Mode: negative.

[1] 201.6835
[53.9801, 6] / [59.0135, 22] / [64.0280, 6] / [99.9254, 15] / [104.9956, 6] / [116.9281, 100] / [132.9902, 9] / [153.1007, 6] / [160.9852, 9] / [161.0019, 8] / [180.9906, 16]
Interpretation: Reads as inorganic or metal-containing ion. The spectrum may be mixed. tR 464 s. Collision energy 35.

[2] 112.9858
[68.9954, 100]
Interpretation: Likely Trifluoroacetic acid, O=C(O)C(F)(F)F (C2HF3O2, [M-H]-). A better scan would help confirm this. tR 465 s. Collision energy 35.
Ranked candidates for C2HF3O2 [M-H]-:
Trifluoroacetic acid, O=C(O)C(F)(F)F (77%)
other (23%)
Annotated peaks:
68.9954 CF3- (loss of CO2)

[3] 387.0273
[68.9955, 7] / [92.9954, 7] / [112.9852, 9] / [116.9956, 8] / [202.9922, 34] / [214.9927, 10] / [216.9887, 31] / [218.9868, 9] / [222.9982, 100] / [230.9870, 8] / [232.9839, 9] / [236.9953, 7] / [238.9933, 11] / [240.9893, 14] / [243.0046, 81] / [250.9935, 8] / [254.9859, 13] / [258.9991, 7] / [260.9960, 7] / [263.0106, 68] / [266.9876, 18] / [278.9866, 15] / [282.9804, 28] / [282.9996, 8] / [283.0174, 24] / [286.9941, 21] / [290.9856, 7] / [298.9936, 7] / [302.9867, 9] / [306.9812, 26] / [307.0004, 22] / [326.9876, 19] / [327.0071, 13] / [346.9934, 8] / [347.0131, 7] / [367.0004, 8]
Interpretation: Ranked ion formulas (unconfirmed): C15H10F3N2O5S- 0.22. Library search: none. tR 467 s. Collision energy 35.

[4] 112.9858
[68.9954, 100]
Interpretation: Likely Trifluoroacetic acid, O=C(O)C(F)(F)F (C2HF3O2, [M-H]-). Class: Carboxylic acids and derivatives. A better scan would help confirm this. tR 467 s. Collision energy 35.
Ranked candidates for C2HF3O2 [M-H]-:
Trifluoroacetic acid, O=C(O)C(F)(F)F (77%)
other (23%)
Annotated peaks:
68.9954 CF3- (loss of CO2)

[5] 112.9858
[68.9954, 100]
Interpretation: Tentatively Trifluoroacetic acid, O=C(O)C(F)(F)F (C2HF3O2, [M-H]-). Class: Carboxylic acids and derivatives. A better scan would help confirm this. tR 473 s. Collision energy 35.
Ranked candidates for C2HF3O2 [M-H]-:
Trifluoroacetic acid, O=C(O)C(F)(F)F (54%)
2,2-difluoro-2-hydroxyacetyl fluoride, O=C(F)C(O)(F)F (10%)
3,3,4-trifluorodioxetane, FC1OOC1(F)F (4%)
other (32%)
Annotated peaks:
68.9954 CF3- (loss of CO2)

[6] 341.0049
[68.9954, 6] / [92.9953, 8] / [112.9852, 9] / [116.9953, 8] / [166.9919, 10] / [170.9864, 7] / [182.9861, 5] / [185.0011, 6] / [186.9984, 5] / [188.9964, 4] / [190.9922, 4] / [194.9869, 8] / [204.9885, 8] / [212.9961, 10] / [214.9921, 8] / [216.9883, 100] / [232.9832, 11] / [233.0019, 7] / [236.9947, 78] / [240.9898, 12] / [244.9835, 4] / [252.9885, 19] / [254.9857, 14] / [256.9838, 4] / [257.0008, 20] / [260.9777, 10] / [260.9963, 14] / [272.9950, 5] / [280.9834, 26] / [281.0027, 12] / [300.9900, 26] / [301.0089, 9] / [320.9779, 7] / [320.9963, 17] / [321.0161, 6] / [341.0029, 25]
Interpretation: Mass differences fit HF to 320.9963, C2H4O2 to 280.9834. No confident formula. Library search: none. tR 462 s. Collision energy 35.

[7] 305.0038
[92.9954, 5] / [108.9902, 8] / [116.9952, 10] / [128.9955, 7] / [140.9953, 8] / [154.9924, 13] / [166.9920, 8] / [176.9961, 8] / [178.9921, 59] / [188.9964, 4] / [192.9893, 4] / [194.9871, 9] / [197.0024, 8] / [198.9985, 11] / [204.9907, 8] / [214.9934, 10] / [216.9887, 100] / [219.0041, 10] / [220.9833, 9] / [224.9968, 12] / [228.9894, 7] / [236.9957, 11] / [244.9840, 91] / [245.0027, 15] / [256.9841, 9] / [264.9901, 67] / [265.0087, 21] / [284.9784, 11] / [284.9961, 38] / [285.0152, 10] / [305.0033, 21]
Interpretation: Reads as metal adduct ion. tR 468 s. Collision energy 35.

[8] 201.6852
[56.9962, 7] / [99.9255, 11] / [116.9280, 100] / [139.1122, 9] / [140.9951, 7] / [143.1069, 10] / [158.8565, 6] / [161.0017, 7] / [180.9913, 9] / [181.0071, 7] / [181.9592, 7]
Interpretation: Reads as inorganic or metal-containing ion. The spectrum may be mixed. tR 469 s. Collision energy 35.

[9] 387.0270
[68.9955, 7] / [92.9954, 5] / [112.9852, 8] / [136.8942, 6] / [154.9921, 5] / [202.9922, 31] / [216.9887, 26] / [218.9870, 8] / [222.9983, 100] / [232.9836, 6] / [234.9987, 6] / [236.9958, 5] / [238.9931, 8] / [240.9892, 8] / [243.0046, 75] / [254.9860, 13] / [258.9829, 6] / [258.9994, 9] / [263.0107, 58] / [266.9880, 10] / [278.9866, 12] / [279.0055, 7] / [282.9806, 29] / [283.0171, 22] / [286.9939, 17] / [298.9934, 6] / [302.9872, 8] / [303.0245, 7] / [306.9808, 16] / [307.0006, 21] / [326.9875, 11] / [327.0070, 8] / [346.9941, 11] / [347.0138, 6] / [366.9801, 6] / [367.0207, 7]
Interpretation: Ranked ion formulas (unconfirmed): C15H10F3N2O5S- 0.17. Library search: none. tR 463 s. Collision energy 35.

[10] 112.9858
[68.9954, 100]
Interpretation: Likely Trifluoroacetic acid, O=C(O)C(F)(F)F (C2HF3O2, [M-H]-). Class: Carboxylic acids and derivatives. A better scan would help confirm this. tR 470 s. Collision energy 35.
Ranked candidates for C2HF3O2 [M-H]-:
Trifluoroacetic acid, O=C(O)C(F)(F)F (77%)
other (23%)
Annotated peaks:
68.9954 CF3- (loss of CO2)

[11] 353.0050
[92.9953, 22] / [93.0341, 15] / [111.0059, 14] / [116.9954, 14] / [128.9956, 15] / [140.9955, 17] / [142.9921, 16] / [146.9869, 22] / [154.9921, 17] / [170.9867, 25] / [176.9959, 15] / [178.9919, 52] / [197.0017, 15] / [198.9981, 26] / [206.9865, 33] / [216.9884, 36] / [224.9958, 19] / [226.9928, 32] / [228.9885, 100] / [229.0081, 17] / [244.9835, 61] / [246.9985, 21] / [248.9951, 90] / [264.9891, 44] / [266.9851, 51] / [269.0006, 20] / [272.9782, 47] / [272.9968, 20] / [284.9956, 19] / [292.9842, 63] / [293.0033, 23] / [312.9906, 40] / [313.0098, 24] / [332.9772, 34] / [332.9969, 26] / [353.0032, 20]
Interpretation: No confident formula. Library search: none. The spectrum may be mixed. tR 463 s. Collision energy 35.

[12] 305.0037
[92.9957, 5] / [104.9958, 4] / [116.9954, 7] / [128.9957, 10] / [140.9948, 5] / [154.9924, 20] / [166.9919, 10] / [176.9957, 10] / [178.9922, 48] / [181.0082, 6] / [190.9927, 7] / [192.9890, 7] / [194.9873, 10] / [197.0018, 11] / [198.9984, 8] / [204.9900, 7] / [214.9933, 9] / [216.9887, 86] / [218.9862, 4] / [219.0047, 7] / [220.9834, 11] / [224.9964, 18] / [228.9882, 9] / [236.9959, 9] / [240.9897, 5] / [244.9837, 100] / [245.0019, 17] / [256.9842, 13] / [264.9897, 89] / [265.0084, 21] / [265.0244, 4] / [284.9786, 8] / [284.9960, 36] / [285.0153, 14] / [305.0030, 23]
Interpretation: Reads as metal adduct ion. tR 472 s. Collision energy 35.

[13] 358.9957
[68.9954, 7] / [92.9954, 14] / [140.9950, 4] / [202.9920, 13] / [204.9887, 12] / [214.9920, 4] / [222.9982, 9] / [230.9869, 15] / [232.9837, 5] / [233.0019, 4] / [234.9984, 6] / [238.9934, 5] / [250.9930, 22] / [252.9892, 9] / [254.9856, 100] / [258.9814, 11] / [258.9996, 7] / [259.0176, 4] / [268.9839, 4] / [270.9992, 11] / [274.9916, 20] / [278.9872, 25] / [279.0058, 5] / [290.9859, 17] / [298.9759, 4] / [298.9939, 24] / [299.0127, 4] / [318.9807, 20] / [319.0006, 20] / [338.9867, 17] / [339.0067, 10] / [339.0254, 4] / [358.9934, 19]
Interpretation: Mass differences fit HF to 338.9867. Ranked ion formulas (unconfirmed): C15H7ClF3O5- 0.22. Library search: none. tR 470 s. Collision energy 35.

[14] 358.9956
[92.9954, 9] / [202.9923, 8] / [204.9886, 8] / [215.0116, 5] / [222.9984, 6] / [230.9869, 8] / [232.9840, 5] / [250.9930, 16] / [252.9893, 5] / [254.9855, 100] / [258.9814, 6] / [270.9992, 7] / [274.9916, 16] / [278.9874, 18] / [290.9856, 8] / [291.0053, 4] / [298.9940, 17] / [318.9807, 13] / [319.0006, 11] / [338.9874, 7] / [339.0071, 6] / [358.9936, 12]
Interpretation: Ranked ion formulas (unconfirmed): C15H7ClF3O5- 0.22. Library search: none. tR 462 s. Collision energy 35.

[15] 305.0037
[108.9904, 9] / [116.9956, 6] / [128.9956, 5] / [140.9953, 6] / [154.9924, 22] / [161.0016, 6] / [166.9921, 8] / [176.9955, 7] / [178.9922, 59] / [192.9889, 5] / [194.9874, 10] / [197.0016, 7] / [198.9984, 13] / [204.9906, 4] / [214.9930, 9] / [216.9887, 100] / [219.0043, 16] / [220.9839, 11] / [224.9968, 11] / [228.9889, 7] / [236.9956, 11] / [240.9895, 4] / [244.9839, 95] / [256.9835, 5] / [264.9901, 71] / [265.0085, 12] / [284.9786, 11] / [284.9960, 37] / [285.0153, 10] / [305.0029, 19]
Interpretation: Reads as metal adduct ion. tR 465 s. Collision energy 35.

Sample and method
Organism: Homo sapiens
Mass spectrometer: Thermo Orbitrap Fusion Lumos Tribrid
Preparation in this study: Untargeted LC-MS on Orbitrap Fusion Lumos, HILIC and reversed-phase columns, each in positive and negative ionisation modes.
This injection: material: pre-infusion CD19 CAR-T cells; method: reversed-phase negative mode; clinical group: leukemia; sample source: CAR-T cells; outcome: Long term responders
Dataset: Immunometabolic determinants of long-term response in preinfusion CAR-T cells of the leukemia patients receiving CD19 CAR T cell therapy
